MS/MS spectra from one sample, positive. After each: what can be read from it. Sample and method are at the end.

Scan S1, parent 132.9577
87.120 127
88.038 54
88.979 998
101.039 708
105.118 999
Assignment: Likely inorganic or metal-containing ion. This scan alone may not settle the call. (p = 0.73). Observed at 10.6 min.

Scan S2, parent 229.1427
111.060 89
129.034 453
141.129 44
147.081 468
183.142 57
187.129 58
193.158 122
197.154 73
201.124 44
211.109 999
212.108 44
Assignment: Ion formula probably C12H21O4+. This scan alone may not settle the call. Much of the strong signal is not assigned to this ion. Observed at 10.6 min.

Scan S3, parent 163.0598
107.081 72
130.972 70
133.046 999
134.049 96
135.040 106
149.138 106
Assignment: Ion formula probably C6H11O5+. This scan alone may not settle the call. Observed at 10.6 min.

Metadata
Sample origin: Homo sapiens
Instrument: LTQ Orbitrap Velos (Thermo Scientific)
Sample: material: maternal plasma
Dataset: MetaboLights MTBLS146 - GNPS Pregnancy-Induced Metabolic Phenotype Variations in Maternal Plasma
